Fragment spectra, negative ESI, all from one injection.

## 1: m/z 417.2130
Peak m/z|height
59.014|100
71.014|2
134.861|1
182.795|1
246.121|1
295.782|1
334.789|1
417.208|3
Fragments with one fitting formula: 59.014 C2H3O2-. Formula candidates: C20H33O9- (68% of fragment height). If right, neutral C20H34O9, [M-H]-. Collision energy 27.5.

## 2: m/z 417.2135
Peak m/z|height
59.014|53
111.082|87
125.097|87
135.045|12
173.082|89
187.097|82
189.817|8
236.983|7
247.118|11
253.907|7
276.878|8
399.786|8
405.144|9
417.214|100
Tentative composition C20H33O9-. Collision energy 27.5.
Peak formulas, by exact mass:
- 417.214: precursor
- 187.097: C9H15O4-
- 173.082: C8H13O4-
- 135.045: C8H7O2-
- 125.097: C8H13O-
- 111.082: C7H11O-
- 59.014: C2H3O2-

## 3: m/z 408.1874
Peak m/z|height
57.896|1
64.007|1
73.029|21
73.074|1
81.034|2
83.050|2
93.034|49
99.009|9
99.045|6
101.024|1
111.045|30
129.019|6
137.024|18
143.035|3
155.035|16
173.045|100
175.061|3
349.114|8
Tentative composition C17H30NO10-. Collision energy 27.5.
Peak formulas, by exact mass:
- 349.114: C14H21O10- loss of C3H9N
- 173.045: C7H9O5-
- 155.035: C7H7O4-
- 137.024: C7H5O3-
- 129.019: C5H5O4-
- 111.045: C6H7O2-
- 99.045: C5H7O2-
- 99.009: C4H3O3-
- 93.034: C6H5O-
- 73.029: C3H5O2-

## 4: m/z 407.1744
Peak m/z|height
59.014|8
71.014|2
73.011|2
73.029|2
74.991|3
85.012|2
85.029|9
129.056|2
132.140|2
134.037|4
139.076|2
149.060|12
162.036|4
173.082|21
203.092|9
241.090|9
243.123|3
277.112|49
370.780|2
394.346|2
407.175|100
Fragments with one fitting formula: 85.029 C4H5O2-, 59.014 C2H3O2-. Formula candidates: C18H31O8S- (77% of fragment height). Collision energy 27.5.

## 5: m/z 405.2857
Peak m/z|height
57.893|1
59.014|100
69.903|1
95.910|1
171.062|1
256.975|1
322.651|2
Tentative composition C21H41O7-. Collision energy 27.5.
Peak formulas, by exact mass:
- 59.014: C2H3O2-

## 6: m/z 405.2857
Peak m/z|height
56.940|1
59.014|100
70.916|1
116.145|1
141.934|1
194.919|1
Tentative composition C21H41O7-. Collision energy 27.5.
Peak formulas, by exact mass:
- 59.014: C2H3O2-

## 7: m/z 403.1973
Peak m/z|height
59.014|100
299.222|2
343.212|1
Tentative composition C19H31O9-. Collision energy 27.5.
Peak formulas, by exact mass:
- 59.014: C2H3O2-

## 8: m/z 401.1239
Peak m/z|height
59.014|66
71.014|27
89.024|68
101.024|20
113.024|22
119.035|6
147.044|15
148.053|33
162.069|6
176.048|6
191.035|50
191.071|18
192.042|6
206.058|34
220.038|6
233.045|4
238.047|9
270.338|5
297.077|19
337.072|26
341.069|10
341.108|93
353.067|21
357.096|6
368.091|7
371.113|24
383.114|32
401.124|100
Tentative composition C21H21O8-. Collision energy 27.5.
Peak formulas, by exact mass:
- 401.124: precursor
- 383.114: C21H19O7- loss of H2O
- 353.067: C19H13O7- loss of C2H8O
- 337.072: C19H13O6- loss of C2H8O2
- 297.077: C17H13O5- loss of C4H8O3
- 206.058: C11H10O4-•
- 191.071: C11H11O3-
- 191.035: C10H7O4-
- 148.053: C9H8O2-•
- 119.035: C4H7O4-
- 113.024: C5H5O3-
- 101.024: C4H5O3-
- 89.024: C3H5O3-
- 71.014: C3H3O2-
- 59.014: C2H3O2-

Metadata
Species named by the depositors: Selaginella moellendorffii
MS platform: Q Exactive
Data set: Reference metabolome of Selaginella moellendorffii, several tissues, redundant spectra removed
